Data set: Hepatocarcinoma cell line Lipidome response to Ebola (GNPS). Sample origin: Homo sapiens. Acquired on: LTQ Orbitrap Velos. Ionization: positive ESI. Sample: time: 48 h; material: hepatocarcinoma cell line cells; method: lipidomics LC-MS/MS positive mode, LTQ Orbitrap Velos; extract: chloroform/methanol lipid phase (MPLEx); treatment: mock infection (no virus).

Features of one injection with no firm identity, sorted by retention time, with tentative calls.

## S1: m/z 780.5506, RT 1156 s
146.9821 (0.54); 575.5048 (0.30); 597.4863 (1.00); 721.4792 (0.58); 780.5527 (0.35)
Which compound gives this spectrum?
Ion C42H80NNaO8P+, likely [M+Na]+ of C42H80NO8P; structure open. Class: Glycerophospholipids.
Peaks: 146.9821 = C2H5NaO4P+; 575.5048 = C37H67O4+; 721.4792 = C39H71NaO8P+ loss of C3H9N; 780.5527 = precursor

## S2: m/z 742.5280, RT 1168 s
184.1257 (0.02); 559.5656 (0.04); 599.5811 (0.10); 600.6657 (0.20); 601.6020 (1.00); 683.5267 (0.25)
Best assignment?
Ion formula C41H75NO8P+; adduct and structure open. What was isolated is the M+2 isotope of that ion.

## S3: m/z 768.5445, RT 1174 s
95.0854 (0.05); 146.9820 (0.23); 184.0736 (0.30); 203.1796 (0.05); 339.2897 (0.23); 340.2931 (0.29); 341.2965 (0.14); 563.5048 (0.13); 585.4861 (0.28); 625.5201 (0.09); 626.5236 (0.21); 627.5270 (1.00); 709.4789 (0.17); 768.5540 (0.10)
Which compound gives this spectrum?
Best ion formula, uncertain: C43H77NO8P+. Class: Glycerophospholipids. What was isolated is the M+2 isotope of that ion.

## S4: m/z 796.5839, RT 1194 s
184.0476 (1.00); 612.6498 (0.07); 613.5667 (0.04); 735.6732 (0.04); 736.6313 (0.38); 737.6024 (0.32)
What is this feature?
Best ion formula, uncertain: C45H83NO8P+. This scan alone may not settle the call. Some main peaks are unassigned, so the spectrum may be mixed.

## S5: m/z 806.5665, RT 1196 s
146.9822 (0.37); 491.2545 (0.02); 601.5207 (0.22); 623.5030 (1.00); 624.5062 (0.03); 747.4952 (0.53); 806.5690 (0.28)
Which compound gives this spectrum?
Best ion formula, uncertain: C44H82NNaO8P+. Class: Glycerophospholipids.
Peaks: 146.9822 = C2H5NaO4P+; 601.5207 = C39H69O4+; 747.4952 = C41H73NaO8P+ loss of C3H9N; 806.5690 = precursor

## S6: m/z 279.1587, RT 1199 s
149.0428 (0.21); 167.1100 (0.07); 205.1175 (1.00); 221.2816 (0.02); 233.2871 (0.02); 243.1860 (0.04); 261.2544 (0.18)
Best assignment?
Best ion formula, uncertain: C16H23O4+. Some main peaks are unassigned, so the spectrum may be mixed.

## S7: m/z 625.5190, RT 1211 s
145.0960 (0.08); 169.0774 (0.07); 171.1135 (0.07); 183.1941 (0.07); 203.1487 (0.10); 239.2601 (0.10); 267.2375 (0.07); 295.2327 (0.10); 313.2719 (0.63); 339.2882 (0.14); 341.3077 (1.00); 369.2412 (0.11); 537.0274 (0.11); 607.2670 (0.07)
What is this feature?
Best ion formula, uncertain: C41H69O4+. This scan alone may not settle the call.

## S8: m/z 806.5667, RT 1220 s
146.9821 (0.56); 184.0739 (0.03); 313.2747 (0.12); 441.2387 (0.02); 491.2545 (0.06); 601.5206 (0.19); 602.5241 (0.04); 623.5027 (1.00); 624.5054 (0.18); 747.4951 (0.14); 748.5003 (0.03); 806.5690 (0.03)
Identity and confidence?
Best ion formula, uncertain: C44H82NNaO8P+. Class: Glycerophospholipids.
Peaks: 146.9821 = C2H5NaO4P+; 313.2747 = C19H37O3+; 491.2545 = C25H41NaO6P+; 601.5206 = C39H69O4+; 747.4951 = C41H73NaO8P+ loss of C3H9N; 806.5690 = precursor

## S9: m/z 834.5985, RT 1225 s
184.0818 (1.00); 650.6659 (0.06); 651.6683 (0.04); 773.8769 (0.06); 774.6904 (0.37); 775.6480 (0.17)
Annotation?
Best ion formula, uncertain: C48H85NO8P+. This scan alone may not settle the call.

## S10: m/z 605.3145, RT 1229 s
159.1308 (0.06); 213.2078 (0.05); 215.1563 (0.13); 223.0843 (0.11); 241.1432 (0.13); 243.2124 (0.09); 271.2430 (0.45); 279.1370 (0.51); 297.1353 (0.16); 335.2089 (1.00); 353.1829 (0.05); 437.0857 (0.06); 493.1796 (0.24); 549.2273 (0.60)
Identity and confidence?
Ion formula C33H51O6P2+; adduct and structure open. This scan alone may not settle the call.

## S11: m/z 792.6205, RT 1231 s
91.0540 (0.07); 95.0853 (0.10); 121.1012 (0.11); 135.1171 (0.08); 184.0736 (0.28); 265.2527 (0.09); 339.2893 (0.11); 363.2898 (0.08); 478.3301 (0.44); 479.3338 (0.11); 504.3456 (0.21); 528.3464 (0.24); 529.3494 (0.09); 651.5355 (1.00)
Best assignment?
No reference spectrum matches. No confident formula. By mass alone: 135.1171 C10H15+, 121.1012 C9H13+, 95.0853 C7H11+, 91.0540 C7H7+.

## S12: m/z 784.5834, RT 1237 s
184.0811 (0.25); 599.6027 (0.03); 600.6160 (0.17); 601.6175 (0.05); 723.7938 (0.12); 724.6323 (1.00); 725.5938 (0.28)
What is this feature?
Best ion formula, uncertain: C44H83NO8P+. This scan alone may not settle the call. Some main peaks are unassigned, so the spectrum may be mixed.

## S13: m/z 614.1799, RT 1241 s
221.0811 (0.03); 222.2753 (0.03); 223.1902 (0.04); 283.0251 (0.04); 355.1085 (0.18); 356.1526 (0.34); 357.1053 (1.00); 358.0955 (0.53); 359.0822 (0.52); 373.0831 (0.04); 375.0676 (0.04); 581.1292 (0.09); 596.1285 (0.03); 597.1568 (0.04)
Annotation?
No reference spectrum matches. Tentative formulas, best first: C29H32N3O10S+, score 0.31.

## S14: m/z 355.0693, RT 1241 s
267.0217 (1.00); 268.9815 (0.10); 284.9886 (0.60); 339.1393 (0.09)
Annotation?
Reads as siloxane background ion. This scan alone may not settle the call.

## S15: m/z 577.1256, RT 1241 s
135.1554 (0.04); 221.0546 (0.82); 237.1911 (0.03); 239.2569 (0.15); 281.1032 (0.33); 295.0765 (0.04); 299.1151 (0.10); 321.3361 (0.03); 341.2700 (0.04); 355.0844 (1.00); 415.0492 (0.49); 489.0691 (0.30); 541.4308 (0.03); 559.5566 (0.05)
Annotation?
Reads as siloxane background ion. This scan alone may not settle the call.

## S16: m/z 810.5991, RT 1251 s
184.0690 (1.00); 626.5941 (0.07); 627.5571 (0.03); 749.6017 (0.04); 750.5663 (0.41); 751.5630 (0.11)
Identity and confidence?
Best ion formula, uncertain: C46H85NO8P+.

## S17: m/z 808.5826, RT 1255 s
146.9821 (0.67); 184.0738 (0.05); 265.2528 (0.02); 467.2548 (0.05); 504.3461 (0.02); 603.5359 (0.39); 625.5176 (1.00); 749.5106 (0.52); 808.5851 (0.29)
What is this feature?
Best ion formula, uncertain: C44H84NNaO8P+. Class: Glycerophospholipids.
Peaks: 146.9821 = C2H5NaO4P+; 467.2548 = C23H41NaO6P+; 603.5359 = C39H71O4+; 749.5106 = C41H75NaO8P+ loss of C3H9N; 808.5851 = precursor

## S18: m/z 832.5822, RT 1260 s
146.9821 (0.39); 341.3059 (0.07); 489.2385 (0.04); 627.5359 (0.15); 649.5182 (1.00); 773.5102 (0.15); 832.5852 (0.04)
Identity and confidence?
A weak lead: PC 38:4, C46H84NO8P, [M+Na]+.
Peaks: 146.9821 = C2H5NaO4P+; 341.3059 = C21H41O3+; 489.2385 = C25H39NaO6P+; 627.5359 = C41H71O4+; 773.5102 = C43H75NaO8P+ loss of C3H9N; 832.5852 = precursor

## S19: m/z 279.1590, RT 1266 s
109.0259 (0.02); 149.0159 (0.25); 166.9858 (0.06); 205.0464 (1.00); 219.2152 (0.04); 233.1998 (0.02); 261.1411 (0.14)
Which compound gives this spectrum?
Ion formula C16H23O4+; adduct and structure open. This scan alone may not settle the call. Some main peaks are unassigned, so the spectrum may be mixed.

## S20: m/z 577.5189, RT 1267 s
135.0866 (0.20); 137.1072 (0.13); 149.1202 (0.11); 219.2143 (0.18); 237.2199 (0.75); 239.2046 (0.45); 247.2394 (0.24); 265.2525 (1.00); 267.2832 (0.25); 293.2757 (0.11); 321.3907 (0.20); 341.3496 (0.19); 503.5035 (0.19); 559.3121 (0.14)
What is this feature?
Ion formula C37H69O4+; adduct and structure open.

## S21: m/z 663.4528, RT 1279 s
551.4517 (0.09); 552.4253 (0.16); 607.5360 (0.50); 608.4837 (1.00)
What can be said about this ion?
Ion formula C42H64O4P+; adduct and structure open. This scan alone may not settle the call.

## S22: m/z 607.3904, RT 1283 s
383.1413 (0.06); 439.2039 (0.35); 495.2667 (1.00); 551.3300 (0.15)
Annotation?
Ion C38H56O4P+, likely [M+H]+ of C38H55O4P; structure open. Class: Organic phosphoric acids and derivatives.
Peaks: 383.1413 = C22H24O4P+; 439.2039 = C26H32O4P+; 495.2667 = C30H40O4P+; 551.3300 = C34H48O4P+ loss of C4H8
Candidates for C38H55O4P [M+H]+, with the chance of each: CC(C)(C)c1ccc(OP(=O)(Oc2ccc(C(C)(C)C)cc2C(C)(C)C)Oc2ccc(C(C)(C)C)cc2C(C)(C)C)cc1 (in silico) (0.16); (2-tert-butylphenyl) bis(2,4-ditert-butylphenyl) phosphate, CC(C)(C)c1ccc(OP(=O)(Oc2ccccc2C(C)(C)C)Oc2ccc(C(C)(C)C)cc2C(C)(C)C)c(C(C)(C)C)c1 (0.04); not listed (0.80)

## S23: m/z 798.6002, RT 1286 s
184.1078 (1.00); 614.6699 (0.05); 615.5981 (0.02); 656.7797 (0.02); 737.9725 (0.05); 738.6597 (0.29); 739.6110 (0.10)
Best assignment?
Best ion formula, uncertain: C45H85NO8P+.

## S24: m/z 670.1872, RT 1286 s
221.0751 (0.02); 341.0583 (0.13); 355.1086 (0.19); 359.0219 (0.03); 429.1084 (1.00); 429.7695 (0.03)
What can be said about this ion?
Reads as siloxane background ion. This scan alone may not settle the call.

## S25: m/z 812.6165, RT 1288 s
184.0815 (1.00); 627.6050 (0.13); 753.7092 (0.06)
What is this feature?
Best ion formula, uncertain: C46H87NO8P+.

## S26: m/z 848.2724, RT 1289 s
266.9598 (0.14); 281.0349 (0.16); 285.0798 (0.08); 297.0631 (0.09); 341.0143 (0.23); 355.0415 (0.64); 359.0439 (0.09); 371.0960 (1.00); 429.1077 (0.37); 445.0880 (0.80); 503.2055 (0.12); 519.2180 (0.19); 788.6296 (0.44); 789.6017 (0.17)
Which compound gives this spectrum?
Reads as siloxane background ion. This scan alone may not settle the call.

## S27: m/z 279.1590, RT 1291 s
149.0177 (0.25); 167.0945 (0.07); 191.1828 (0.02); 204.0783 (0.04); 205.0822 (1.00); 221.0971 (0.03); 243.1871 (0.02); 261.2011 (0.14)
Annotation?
Ion formula C16H23O4+; adduct and structure open. This scan alone may not settle the call. Some main peaks are unassigned, so the spectrum may be mixed.

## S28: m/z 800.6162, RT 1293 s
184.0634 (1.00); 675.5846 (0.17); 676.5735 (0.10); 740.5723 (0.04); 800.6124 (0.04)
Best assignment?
Best ion formula, uncertain: C45H87NO8P+. This scan alone may not settle the call.

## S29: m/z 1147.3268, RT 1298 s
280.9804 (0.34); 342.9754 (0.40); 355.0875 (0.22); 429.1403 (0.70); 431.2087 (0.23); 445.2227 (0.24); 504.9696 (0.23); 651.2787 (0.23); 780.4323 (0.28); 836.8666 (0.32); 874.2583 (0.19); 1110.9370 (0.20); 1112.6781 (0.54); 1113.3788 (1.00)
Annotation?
Best ion formula, uncertain: C54H60NaO26+.
